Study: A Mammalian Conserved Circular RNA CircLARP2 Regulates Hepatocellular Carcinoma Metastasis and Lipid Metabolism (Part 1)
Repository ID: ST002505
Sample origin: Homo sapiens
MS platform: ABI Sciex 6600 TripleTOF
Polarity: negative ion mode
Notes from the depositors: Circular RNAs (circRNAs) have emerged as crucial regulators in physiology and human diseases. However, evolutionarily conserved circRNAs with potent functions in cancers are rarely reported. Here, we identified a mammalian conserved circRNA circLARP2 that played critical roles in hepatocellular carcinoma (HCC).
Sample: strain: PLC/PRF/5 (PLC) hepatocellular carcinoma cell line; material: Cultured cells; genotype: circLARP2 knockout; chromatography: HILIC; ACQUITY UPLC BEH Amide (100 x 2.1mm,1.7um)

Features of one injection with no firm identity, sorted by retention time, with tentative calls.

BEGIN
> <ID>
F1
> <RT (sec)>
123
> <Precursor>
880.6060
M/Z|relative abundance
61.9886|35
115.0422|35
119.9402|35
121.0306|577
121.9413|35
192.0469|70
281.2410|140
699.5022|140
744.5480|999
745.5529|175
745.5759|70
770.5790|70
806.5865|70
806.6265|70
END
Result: Tentatively the lipid PC 40:5 (C48H86NO8P, [M+HCOO]-). A better scan would help confirm this.
Assigned peaks: 121.0306: C7H5O2-; 745.5759: C42H82O8P-

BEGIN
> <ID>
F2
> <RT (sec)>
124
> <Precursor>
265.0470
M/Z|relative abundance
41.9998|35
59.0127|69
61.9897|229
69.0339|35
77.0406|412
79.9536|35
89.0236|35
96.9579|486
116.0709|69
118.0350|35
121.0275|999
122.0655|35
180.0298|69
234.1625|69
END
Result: Fragments with one fitting formula: 116.0709 C5H10NO2-, 77.0406 C6H5-, 59.0127 C2H3O2-. The spectrum may be mixed.

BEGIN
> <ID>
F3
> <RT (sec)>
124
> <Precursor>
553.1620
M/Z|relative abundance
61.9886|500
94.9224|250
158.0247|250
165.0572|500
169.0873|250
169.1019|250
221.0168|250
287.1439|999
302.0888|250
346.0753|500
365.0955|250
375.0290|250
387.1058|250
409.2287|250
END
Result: Candidate ion formulas, none certain: C31H25N2O8- (score 0.10, explains 84%).

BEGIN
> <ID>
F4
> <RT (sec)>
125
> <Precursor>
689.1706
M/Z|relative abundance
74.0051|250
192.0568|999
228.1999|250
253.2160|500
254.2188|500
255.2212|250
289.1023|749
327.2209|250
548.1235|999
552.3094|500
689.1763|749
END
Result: Best ion formula, uncertain: C32H34N4NaO8S2-. This ion alone may not settle the call. The spectrum may be mixed.

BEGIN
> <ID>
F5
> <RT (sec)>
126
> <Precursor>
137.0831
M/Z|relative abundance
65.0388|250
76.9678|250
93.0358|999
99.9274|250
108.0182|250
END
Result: Composition C6H9N4-; not identified further. A better scan would help confirm this. Some main peaks are unassigned, so the spectrum may be mixed. The spectrum may be mixed.

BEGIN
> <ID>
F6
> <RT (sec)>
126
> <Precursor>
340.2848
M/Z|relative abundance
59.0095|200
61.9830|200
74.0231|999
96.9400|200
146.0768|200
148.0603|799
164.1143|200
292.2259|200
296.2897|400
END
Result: Best ion formula, uncertain: C20H38NO3-. A better scan would help confirm this. Some main peaks are unassigned, so the spectrum may be mixed. The spectrum may be mixed.

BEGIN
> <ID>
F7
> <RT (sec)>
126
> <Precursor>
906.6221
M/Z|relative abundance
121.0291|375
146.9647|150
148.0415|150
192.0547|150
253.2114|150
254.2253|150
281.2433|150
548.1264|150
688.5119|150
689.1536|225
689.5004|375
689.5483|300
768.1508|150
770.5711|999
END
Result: Tentatively the lipid PC 42:6 (C50H88NO8P, [M+HCOO]-).
Assigned peaks: 121.0291: C7H5O2-; 148.0415: C8H6NO2-

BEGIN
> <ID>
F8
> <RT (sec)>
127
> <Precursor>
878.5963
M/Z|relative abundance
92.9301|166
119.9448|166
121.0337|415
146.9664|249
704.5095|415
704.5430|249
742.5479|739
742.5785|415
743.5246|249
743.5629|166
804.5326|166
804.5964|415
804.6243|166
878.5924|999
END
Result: Best ion formula, uncertain: C49H85NO10P-. A better scan would help confirm this.

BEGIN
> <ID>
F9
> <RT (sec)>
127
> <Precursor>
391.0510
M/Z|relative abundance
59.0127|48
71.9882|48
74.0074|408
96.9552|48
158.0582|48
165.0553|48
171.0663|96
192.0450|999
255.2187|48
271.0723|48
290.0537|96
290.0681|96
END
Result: Candidate ion formulas, none certain: C18H16ClN2O4S- (score 0.18, explains 84%).

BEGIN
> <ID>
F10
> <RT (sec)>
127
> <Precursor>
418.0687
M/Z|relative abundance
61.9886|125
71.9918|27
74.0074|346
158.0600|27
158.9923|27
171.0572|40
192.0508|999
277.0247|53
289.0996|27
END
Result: Candidate ion formulas, none certain: C16H15F3N3O5S- (score 0.37, explains 97%).

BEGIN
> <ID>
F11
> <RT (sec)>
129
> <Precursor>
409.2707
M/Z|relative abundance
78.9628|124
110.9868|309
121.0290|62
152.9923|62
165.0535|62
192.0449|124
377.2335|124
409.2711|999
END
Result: Best ion formula, uncertain: C20H42O6P-. A better scan would help confirm this.

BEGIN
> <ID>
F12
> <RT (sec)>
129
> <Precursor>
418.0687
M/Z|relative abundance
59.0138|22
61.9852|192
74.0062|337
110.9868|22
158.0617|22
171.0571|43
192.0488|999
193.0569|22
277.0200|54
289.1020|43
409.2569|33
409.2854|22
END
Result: Candidate ion formulas, none certain: C16H15F3N3O5S- (score 0.34, explains 77%).

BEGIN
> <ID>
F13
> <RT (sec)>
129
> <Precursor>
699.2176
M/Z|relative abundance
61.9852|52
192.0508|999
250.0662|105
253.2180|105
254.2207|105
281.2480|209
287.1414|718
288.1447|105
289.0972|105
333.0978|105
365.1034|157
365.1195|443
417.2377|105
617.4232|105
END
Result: No confident match or formula. The spectrum may be mixed.

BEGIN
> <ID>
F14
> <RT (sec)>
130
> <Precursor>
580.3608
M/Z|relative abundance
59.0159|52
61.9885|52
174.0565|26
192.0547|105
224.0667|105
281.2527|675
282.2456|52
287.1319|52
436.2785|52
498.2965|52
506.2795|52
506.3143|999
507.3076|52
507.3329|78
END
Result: Best ion formula, uncertain: C28H55NO9P-. Some main peaks are unassigned, so the spectrum may be mixed.

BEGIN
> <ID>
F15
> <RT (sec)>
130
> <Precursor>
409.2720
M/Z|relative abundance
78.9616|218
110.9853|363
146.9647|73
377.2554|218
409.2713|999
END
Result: Best ion formula, uncertain: C20H42O6P-.
